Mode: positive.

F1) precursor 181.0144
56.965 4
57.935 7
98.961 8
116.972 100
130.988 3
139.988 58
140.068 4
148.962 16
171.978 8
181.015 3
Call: Reads as inorganic or metal-containing ion. Observed at 8.5 min.

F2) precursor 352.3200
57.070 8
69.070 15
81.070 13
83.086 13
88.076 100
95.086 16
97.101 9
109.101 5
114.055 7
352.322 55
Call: C22H42NO2+; most likely C22H41NO2 as [M+H]+. No structure assigned. Likely class: Oxazinanes. Observed at 8.5 min.
Structure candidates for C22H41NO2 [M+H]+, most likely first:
- 1-morpholin-4-yloctadec-9-en-1-one, CCCCCCCCC=CCCCCCCCC(=O)N1CCOCC1 (45%)
- other (55%)
Assigned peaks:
- m/z 352.322 C22H42NO2+ (precursor)
- m/z 114.055 C5H8NO2+
- m/z 109.101 C8H13+
- m/z 97.101 C7H13+
- m/z 95.086 C7H11+
- m/z 88.076 C4H10NO+
- m/z 83.086 C6H11+
- m/z 81.070 C6H9+
- m/z 69.070 C5H9+
- m/z 57.070 C4H9+

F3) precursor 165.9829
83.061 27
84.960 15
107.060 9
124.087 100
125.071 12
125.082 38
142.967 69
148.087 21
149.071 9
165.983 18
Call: No formula scored well. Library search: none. Observed at 8.5 min.

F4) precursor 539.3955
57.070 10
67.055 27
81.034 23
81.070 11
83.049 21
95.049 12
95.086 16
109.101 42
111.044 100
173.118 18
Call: Fragments with one fitting formula: 173.118 C9H17O3+, 111.044 C6H7O2+, 109.101 C8H13+, 95.086 C7H11+, 95.049 C6H7O+, 83.049 C5H7O+, 81.070 C6H9+, 81.034 C5H5O+, 67.055 C5H7+, 57.070 C4H9+. Formula candidates: C31H55O7+ 0.34. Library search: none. Observed at 8.6 min.

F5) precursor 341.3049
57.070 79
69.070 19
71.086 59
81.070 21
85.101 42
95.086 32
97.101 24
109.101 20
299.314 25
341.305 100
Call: A weak lead: MG 18:0, C21H42O4, [M+H-H2O]+. Observed at 8.6 min.
Assigned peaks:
- m/z 341.305 C21H41O3+ (precursor)
- m/z 109.101 C8H13+
- m/z 97.101 C7H13+
- m/z 95.086 C7H11+
- m/z 85.101 C6H13+
- m/z 81.070 C6H9+
- m/z 71.086 C5H11+
- m/z 69.070 C5H9+
- m/z 57.070 C4H9+

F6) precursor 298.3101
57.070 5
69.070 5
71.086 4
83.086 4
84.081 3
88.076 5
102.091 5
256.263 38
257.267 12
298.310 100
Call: C19H40NO+; most likely C19H39NO as [M+H]+. No structure assigned. Likely class: Fatty Acyls. Observed at 8.6 min.
Structure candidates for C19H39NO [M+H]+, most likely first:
- Hexadecanoic acid propylamide, CCCCCCCCCCCCCCCC(=O)NCCC (15%)
- Palmitoylisopropylamide, CCCCCCCCCCCCCCCC(=O)NC(C)C (9%)
- other (76%)
Assigned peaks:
- m/z 298.310 C19H40NO+ (precursor)
- m/z 256.263 C16H34NO+
- m/z 102.091 C5H12NO+
- m/z 88.076 C4H10NO+
- m/z 84.081 C5H10N+
- m/z 83.086 C6H11+
- m/z 71.086 C5H11+
- m/z 69.070 C5H9+
- m/z 57.070 C4H9+

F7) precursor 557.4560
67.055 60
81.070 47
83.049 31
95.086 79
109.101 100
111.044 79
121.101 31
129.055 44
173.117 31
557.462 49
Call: Tentative composition C36H61O4+. A better scan would help confirm this. Observed at 8.6 min.
Assigned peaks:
- m/z 557.462 C36H61O4+ (precursor)
- m/z 173.117 C9H17O3+
- m/z 129.055 C6H9O3+
- m/z 121.101 C9H13+
- m/z 111.044 C6H7O2+
- m/z 109.101 C8H13+
- m/z 95.086 C7H11+
- m/z 83.049 C5H7O+
- m/z 81.070 C6H9+
- m/z 67.055 C5H7+

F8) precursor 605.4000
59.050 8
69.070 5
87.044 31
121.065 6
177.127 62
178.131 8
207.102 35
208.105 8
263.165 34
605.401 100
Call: Fragments with one fitting formula: 121.065 C8H9O+, 87.044 C4H7O2+, 69.070 C5H9+, 59.050 C3H7O+. Formula candidates: C30H57N2O10+ 0.31. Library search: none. Observed at 8.6 min.

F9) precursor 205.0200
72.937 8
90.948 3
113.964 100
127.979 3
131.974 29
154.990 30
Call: Reads as inorganic or metal-containing ion. Observed at 8.6 min.

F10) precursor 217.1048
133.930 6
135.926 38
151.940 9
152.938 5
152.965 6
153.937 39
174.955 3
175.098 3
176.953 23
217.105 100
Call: Reads as inorganic or metal-containing ion. A better scan would help confirm this. Observed at 8.6 min.

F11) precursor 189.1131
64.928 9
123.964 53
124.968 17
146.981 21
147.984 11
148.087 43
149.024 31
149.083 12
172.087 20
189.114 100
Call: Composition C10H13N4+; not identified further. Possibly formed in the source. Observed at 8.6 min.

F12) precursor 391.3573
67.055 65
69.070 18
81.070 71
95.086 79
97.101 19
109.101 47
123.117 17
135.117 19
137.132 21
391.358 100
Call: C26H47O2+; most likely C26H46O2 as [M+H]+. No structure assigned. Likely class: Fatty Acyls. Observed at 8.6 min.
Assigned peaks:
- m/z 391.358 C26H47O2+ (precursor)
- m/z 137.132 C10H17+
- m/z 135.117 C10H15+
- m/z 123.117 C9H15+
- m/z 109.101 C8H13+
- m/z 97.101 C7H13+
- m/z 95.086 C7H11+
- m/z 81.070 C6H9+
- m/z 69.070 C5H9+
- m/z 67.055 C5H7+

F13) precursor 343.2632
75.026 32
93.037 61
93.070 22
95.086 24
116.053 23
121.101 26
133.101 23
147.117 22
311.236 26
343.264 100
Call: Tentative composition C23H35O2+. Observed at 8.7 min.
Assigned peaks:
- m/z 343.264 C23H35O2+ (precursor)
- m/z 311.236 C22H31O+
- m/z 147.117 C11H15+
- m/z 133.101 C10H13+
- m/z 121.101 C9H13+
- m/z 95.086 C7H11+
- m/z 93.070 C7H9+

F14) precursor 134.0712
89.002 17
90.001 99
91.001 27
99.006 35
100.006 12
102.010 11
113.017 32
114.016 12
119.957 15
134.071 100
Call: Tentative composition C7H8N3+. Possibly formed in the source. Some main peaks are unassigned, so the spectrum may be mixed. Observed at 8.7 min.

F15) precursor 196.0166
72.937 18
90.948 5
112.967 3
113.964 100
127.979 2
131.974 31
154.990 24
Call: Reads as inorganic or metal-containing ion. Observed at 8.7 min.

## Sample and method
Sample origin: Mus musculus
MS platform: Q Exactive
Extract: methanol-water (4:1)
Health: healthy
Strain: C57BL/6N
Material: serum
Method: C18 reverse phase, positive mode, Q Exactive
Treatment: control (no sleep deprivation)
Title: ONR Primary - plasma
Accession: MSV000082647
